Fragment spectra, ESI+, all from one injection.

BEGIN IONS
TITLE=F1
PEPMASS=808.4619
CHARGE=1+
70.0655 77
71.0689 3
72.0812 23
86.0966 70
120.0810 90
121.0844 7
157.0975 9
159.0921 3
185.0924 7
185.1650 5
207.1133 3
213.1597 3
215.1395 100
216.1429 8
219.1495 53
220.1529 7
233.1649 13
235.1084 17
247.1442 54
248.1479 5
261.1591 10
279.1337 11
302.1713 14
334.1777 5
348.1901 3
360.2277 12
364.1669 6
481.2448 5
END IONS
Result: Best ion formula, uncertain: C42H62N7O9+. (p = 0.59). It comes off at 199 s.
Assigned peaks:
- 364.1669 C21H22N3O3+
- 360.2277 C20H30N3O3+
- 261.1591 C15H21N2O2+
- 247.1442 C14H19N2O2+
- 235.1084 C12H15N2O3+
- 233.1649 C14H21N2O+
- 219.1495 C13H19N2O+
- 215.1395 C10H19N2O3+
- 185.1650 C10H21N2O+
- 185.0924 C8H13N2O3+
- 157.0975 C7H13N2O2+
- 86.0966 C5H12N+
- 72.0812 C4H10N+
- 70.0655 C4H8N+

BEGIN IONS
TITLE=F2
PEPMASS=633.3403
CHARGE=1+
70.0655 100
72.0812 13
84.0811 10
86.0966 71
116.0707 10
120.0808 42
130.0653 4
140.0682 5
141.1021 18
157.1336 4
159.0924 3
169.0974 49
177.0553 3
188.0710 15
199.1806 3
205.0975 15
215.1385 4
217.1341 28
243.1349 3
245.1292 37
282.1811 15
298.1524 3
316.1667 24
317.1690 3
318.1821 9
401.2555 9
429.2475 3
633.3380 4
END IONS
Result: By mass alone: 116.0707 C5H10NO2+, 86.0966 C5H12N+, 84.0811 C5H10N+, 72.0812 C4H10N+, 70.0655 C4H8N+. Possible markers: 86.0966 (leucine or isoleucine immonium), 70.0655 (proline immonium). It comes off at 199 s.

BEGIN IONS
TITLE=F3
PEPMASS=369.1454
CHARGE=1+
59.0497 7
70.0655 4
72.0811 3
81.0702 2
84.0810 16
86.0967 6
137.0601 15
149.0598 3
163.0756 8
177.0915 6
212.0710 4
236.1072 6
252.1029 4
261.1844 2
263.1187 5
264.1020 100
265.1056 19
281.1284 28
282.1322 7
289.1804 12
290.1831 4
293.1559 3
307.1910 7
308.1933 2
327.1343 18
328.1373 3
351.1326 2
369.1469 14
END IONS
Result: Likely formula C20H20N2O5 ([M+H]+, ion C20H21N2O5+). (p = 0.74). It comes off at 199 s.
Assigned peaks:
- 369.1469 C20H21N2O5+ precursor
- 327.1343 C18H19N2O4+ (loss of C2H2O)
- 281.1284 C17H17N2O2+ (loss of C3H4O3)
- 264.1020 C17H14NO2+ (loss of C3H7NO3)
- 263.1187 C17H15N2O+ (loss of C3H6O4)
- 236.1072 C16H14NO+ (loss of C4H7NO4)
- 177.0915 C11H13O2+ (loss of C9H8N2O3)
- 163.0756 C10H11O2+
- 137.0601 C8H9O2+
- 86.0967 C5H12N+
- 84.0810 C5H10N+
- 70.0655 C4H8N+
- 59.0497 C3H7O+
Possible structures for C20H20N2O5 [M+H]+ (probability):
- 0.15 CC(=O)NC(CCCCN1C(=O)c2cccc3cccc(c23)C1=O)C(=O)O (in silico)
- 0.85 none of these

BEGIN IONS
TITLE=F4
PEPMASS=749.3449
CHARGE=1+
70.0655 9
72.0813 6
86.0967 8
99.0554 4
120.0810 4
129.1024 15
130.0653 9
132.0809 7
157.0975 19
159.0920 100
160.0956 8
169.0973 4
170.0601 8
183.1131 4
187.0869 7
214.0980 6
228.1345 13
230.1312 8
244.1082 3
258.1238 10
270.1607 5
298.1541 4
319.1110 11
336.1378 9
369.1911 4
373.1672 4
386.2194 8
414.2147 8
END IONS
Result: [M+H]+ of C37H48N8O7S; a weak lead is CSCCC(NC(=O)C(Cc1c[nH]c2ccccc12)NC(=O)C(Cc1c[nH]c2ccccc12)NC(=O)C(C)NC(=O)C(NC(=O)CN)C(C)C)C(=O)O or something close to it. Likely class: Polypeptides. (p = 0.52). It comes off at 200 s.
Assigned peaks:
- 228.1345 C10H18N3O3+
- 187.0869 C11H11N2O+
- 159.0920 C10H11N2+
- 157.0975 C7H13N2O2+
- 132.0809 C9H10N+
- 130.0653 C9H8N+
- 129.1024 C6H13N2O+
- 86.0967 C5H12N+
- 72.0813 C4H10N+
- 70.0655 C4H8N+
Possible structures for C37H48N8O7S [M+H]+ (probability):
- 0.25 CSCCC(NC(=O)C(Cc1c[nH]c2ccccc12)NC(=O)C(Cc1c[nH]c2ccccc12)NC(=O)C(C)NC(=O)C(NC(=O)CN)C(C)C)C(=O)O
- 0.75 none of these

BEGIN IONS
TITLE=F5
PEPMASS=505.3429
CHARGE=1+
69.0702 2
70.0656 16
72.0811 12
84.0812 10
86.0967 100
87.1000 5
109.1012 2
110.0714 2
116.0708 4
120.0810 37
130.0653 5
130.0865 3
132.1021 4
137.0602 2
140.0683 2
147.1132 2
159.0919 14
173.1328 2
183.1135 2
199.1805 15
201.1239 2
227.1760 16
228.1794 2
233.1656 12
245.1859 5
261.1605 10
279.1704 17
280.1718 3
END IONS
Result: [M+H]+ of C27H44N4O5; a weak lead is CC(C)CC(N)C(=O)NC(CC(C)C)C(=O)NC(CC(C)C)C(=O)NC(Cc1ccccc1)C(=O)O or something close to it. Likely class: Polypeptides. (p = 0.52). It comes off at 200 s.
Assigned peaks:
- 279.1704 C15H23N2O3+
- 261.1605 C15H21N2O2+
- 245.1859 C12H25N2O3+
- 233.1656 C14H21N2O+
- 227.1760 C12H23N2O2+
- 199.1805 C11H23N2O+
- 159.0919 C10H11N2+
- 130.0653 C9H8N+
- 86.0967 C5H12N+
- 84.0812 C5H10N+
- 72.0811 C4H10N+
- 70.0656 C4H8N+
Possible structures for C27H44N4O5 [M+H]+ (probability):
- 0.15 CC(C)CC(N)C(=O)NC(CC(C)C)C(=O)NC(CC(C)C)C(=O)NC(Cc1ccccc1)C(=O)O
- 0.06 CCC(C)C(N)C(=O)NC(C(=O)NC(C(=O)NC(Cc1ccccc1)C(=O)O)C(C)CC)C(C)CC
- 0.79 none of these

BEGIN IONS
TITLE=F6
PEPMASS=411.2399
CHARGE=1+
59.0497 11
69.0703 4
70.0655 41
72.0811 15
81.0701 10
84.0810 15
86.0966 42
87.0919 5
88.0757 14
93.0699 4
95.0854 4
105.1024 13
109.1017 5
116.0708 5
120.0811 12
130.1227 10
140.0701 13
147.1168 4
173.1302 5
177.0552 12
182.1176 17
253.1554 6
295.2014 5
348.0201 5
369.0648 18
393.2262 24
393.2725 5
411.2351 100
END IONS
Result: By mass alone: 147.1168 C11H15+, 116.0708 C5H10NO2+, 109.1017 C8H13+, 105.1024 C4H13N2O+, 95.0854 C7H11+, 93.0699 C7H9+, 88.0757 C4H10NO+, 87.0919 C4H11N2+, 86.0966 C5H12N+, 84.0810 C5H10N+, 81.0701 C6H9+, 72.0811 C4H10N+, 70.0655 C4H8N+, 69.0703 C5H9+, 59.0497 C3H7O+. Possible markers: 86.0966 (leucine or isoleucine immonium), 84.0810 (lysine or pipecolate immonium), 70.0655 (proline immonium). It comes off at 201 s.

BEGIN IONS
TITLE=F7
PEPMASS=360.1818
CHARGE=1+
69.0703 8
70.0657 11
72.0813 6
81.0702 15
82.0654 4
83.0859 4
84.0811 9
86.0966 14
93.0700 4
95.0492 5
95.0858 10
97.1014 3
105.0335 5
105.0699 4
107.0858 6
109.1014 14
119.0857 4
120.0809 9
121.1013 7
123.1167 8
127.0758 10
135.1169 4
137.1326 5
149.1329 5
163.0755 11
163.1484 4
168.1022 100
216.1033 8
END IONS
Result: Best ion formula, uncertain: C20H26NO5+. Likely class: Benzene and substituted derivatives. This scan alone may not settle the call. (p = 0.90). It comes off at 201 s.
Assigned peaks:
- 216.1033 C13H14NO2+ (loss of C7H12O3)
- 168.1022 C9H14NO2+ (loss of C11H12O3)
- 163.0755 C10H11O2+ (loss of C10H15NO3)
- 149.1329 C11H17+
- 137.1326 C10H17+
- 127.0758 C7H11O2+
- 123.1167 C9H15+
- 121.1013 C9H13+
- 109.1014 C8H13+
- 107.0858 C8H11+
- 105.0699 C8H9+
- 105.0335 C7H5O+
- 95.0858 C7H11+
- 95.0492 C6H7O+
- 81.0702 C6H9+
- 69.0703 C5H9+

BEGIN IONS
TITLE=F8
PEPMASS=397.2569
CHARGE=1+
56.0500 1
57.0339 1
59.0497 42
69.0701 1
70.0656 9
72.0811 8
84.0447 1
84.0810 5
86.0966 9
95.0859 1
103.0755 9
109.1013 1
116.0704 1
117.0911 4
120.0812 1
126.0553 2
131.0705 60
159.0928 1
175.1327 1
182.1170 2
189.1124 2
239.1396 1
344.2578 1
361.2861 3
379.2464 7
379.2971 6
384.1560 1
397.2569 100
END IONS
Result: Losses from the precursor: H2O to 379.2464. By mass alone: 86.0966 C5H12N+, 84.0810 C5H10N+, 72.0811 C4H10N+, 70.0656 C4H8N+, 59.0497 C3H7O+. Possible markers: 70.0656 (proline immonium). It comes off at 201 s.

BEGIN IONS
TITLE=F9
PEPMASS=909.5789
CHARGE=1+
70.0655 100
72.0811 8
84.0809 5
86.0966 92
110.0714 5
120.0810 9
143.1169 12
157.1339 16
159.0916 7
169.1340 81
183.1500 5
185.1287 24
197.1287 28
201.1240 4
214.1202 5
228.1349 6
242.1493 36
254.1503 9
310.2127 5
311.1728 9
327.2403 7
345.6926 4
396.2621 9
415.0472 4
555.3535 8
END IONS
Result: By mass alone: 159.0916 C10H11N2+, 86.0966 C5H12N+, 72.0811 C4H10N+, 70.0655 C4H8N+. Possible markers: 86.0966 (leucine or isoleucine immonium), 70.0655 (proline immonium). It comes off at 201 s.

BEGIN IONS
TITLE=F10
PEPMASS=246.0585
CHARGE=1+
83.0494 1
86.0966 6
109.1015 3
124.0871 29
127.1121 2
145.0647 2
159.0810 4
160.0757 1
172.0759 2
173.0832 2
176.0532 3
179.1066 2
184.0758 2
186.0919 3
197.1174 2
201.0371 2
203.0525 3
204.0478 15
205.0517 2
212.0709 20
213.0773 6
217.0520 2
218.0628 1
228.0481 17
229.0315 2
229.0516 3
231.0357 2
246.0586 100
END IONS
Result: Likely formula C13H11NO2S ([M+H]+, ion C13H12NO2S+). (p = 0.97). It comes off at 202 s.
Assigned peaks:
- 246.0586 C13H12NO2S+ precursor
- 229.0315 C13H9O2S+ (loss of NH3)
- 228.0481 C13H10NOS+ (loss of H2O)
- 218.0628 C12H12NOS+ (loss of CO)
- 212.0709 C13H10NO2+ (loss of H2S)
- 204.0478 C11H10NOS+ (loss of C2H2O)
- 203.0525 C12H11OS+ (loss of HNCO)
- 201.0371 C12H9OS+ (loss of CH3NO)
- 186.0919 C12H12NO+ (loss of COS)
- 184.0758 C12H10NO+ (loss of CH2OS)
- 176.0532 C10H10NS+ (loss of C3H2O2)
- 172.0759 C11H10NO+ (loss of C2H2OS)
- 159.0810 C11H11O+ (loss of C2HNOS)
- 145.0647 C10H9O+ (loss of C3H3NOS)

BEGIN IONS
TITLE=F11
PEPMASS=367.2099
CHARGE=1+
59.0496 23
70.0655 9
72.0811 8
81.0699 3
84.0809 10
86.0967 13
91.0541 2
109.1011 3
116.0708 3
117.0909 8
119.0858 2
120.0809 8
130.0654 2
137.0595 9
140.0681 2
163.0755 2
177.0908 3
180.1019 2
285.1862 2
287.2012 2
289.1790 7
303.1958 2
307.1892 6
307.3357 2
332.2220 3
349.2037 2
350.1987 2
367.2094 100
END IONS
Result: Losses from the precursor: C2H4O2 to 307.1892. By mass alone: 130.0654 C9H8N+, 119.0858 C9H11+, 116.0708 C5H10NO2+, 109.1011 C8H13+, 91.0541 C7H7+, 86.0967 C5H12N+, 84.0809 C5H10N+, 81.0699 C6H9+, 72.0811 C4H10N+, 70.0655 C4H8N+, 59.0496 C3H7O+. Possible markers: 86.0967 (leucine or isoleucine immonium), 84.0809 (lysine or pipecolate immonium), 70.0655 (proline immonium). It comes off at 202 s.

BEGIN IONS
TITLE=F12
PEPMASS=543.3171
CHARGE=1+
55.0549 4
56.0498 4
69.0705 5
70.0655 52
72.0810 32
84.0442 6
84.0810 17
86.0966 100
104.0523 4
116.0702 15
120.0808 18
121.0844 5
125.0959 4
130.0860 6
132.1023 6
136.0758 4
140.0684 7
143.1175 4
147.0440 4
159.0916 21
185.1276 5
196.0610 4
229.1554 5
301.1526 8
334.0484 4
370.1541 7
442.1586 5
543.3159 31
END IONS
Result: By mass alone: 159.0916 C10H11N2+, 116.0702 C5H10NO2+, 86.0966 C5H12N+, 84.0810 C5H10N+, 84.0442 C4H6NO+, 72.0810 C4H10N+, 70.0655 C4H8N+. Possible markers: 159.0916 (tryptophan immonium), 86.0966 (leucine or isoleucine immonium), 84.0810 (lysine or pipecolate immonium). It comes off at 203 s.

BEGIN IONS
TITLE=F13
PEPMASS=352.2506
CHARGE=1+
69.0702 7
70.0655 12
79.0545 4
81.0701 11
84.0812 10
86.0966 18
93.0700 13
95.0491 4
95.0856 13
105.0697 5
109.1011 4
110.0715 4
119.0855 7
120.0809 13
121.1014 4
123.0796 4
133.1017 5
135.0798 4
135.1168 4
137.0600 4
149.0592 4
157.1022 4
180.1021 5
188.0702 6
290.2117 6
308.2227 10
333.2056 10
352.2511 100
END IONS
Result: Best ion formula, uncertain: C20H34NO4+. (p = 0.77). It comes off at 203 s.
Assigned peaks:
- 352.2511 C20H34NO4+ precursor
- 308.2227 C18H30NO3+ (loss of C2H4O)
- 290.2117 C18H28NO2+ (loss of C2H6O2)
- 188.0702 C11H10NO2+ (loss of C9H24O2)
- 180.1021 C10H14NO2+ (loss of C10H20O2)
- 157.1022 C12H13+ (loss of C8H21NO4)
- 149.0592 C9H9O2+
- 137.0600 C8H9O2+
- 135.1168 C10H15+
- 135.0798 C9H11O+
- 133.1017 C10H13+
- 123.0796 C8H11O+
- 121.1014 C9H13+
- 119.0855 C9H11+
- 109.1011 C8H13+
- 105.0697 C8H9+
- 95.0856 C7H11+
- 95.0491 C6H7O+
- 93.0700 C7H9+
- 86.0966 C5H12N+
- 84.0812 C5H10N+
- 81.0701 C6H9+
- 79.0545 C6H7+
- 70.0655 C4H8N+
- 69.0702 C5H9+

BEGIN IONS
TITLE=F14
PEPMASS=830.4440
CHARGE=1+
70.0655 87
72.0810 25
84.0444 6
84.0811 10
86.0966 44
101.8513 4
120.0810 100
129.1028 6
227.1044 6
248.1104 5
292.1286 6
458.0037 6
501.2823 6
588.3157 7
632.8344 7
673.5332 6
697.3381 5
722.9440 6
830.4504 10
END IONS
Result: Best ion formula, uncertain: C44H60N7O9+. (p = 0.76). It comes off at 203 s.
Assigned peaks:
- 830.4504 C44H60N7O9+ precursor
- 292.1286 C14H18N3O4+
- 129.1028 C6H13N2O+
- 86.0966 C5H12N+
- 84.0811 C5H10N+
- 84.0444 C4H6NO+
- 72.0810 C4H10N+
- 70.0655 C4H8N+

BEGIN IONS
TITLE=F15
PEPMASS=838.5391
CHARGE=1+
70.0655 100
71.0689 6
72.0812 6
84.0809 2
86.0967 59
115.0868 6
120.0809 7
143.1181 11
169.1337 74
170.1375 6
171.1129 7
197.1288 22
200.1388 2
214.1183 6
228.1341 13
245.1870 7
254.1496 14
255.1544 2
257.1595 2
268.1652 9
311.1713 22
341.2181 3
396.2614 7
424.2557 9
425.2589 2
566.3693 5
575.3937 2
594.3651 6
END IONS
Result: By mass alone: 115.0868 C5H11N2O+, 86.0967 C5H12N+, 72.0812 C4H10N+, 70.0655 C4H8N+. Possible markers: 86.0967 (leucine or isoleucine immonium), 70.0655 (proline immonium). It comes off at 203 s.

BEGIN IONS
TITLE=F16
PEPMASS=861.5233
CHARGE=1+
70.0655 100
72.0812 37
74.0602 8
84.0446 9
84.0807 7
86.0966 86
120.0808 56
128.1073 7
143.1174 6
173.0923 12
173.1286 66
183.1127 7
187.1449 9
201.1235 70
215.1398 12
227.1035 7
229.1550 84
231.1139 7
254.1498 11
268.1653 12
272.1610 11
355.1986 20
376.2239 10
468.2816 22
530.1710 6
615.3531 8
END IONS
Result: By mass alone: 86.0966 C5H12N+, 84.0807 C5H10N+, 84.0446 C4H6NO+, 74.0602 C3H8NO+, 72.0812 C4H10N+, 70.0655 C4H8N+. Possible markers: 86.0966 (leucine or isoleucine immonium), 70.0655 (proline immonium). It comes off at 205 s.

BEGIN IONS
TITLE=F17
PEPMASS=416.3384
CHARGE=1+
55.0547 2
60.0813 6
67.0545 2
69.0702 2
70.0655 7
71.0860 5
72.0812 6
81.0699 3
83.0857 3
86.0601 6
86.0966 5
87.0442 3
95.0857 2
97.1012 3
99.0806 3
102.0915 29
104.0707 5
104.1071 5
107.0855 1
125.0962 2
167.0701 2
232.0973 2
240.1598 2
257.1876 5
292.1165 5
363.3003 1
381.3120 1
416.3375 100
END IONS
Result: Best ion formula, uncertain: C23H46NO5+. This scan alone may not settle the call. (p = 0.80). It comes off at 206 s.
Assigned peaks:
- 416.3375 C23H46NO5+ precursor
- 167.0701 C9H11O3+
- 125.0962 C8H13O+
- 107.0855 C8H11+
- 104.1071 C5H14NO+
- 104.0707 C4H10NO2+
- 102.0915 C5H12NO+
- 99.0806 C6H11O+
- 97.1012 C7H13+
- 95.0857 C7H11+
- 87.0442 C4H7O2+
- 86.0966 C5H12N+
- 86.0601 C4H8NO+
- 83.0857 C6H11+
- 81.0699 C6H9+
- 72.0812 C4H10N+
- 71.0860 C5H11+
- 70.0655 C4H8N+
- 69.0702 C5H9+
- 67.0545 C5H7+
- 60.0813 C3H10N+
- 55.0547 C4H7+

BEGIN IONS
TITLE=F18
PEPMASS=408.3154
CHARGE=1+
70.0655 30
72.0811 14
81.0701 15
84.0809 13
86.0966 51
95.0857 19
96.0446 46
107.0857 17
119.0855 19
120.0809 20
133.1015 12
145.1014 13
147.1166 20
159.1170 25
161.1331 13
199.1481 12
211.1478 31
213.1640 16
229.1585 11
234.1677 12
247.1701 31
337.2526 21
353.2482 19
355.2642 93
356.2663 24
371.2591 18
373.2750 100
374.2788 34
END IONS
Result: By mass alone: 161.1331 C12H17+, 159.1170 C12H15+, 147.1166 C11H15+, 145.1014 C11H13+, 133.1015 C10H13+, 119.0855 C9H11+, 107.0857 C8H11+, 95.0857 C7H11+, 86.0966 C5H12N+, 84.0809 C5H10N+, 81.0701 C6H9+, 72.0811 C4H10N+, 70.0655 C4H8N+. Possible markers: 86.0966 (leucine or isoleucine immonium), 70.0655 (proline immonium). It comes off at 207 s.

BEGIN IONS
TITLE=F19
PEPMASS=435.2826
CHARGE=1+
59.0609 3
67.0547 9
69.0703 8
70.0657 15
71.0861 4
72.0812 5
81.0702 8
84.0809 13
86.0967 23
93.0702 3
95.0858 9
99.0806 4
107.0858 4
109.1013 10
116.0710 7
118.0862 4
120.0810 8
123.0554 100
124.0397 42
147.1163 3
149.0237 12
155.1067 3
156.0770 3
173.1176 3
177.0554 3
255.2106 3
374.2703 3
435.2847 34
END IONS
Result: By mass alone: 116.0710 C5H10NO2+, 109.1013 C8H13+, 95.0858 C7H11+, 86.0967 C5H12N+, 84.0809 C5H10N+, 81.0702 C6H9+, 70.0657 C4H8N+, 69.0703 C5H9+, 67.0547 C5H7+. Possible markers: 86.0967 (leucine or isoleucine immonium), 70.0657 (proline immonium). It comes off at 207 s.

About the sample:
Organism: Mus musculus
Mass spectrometer: QExactive
Material: feces
Strain: DBA/2J
Time: 2 weeks
Dataset: Mouse Paroxetine administration
Repository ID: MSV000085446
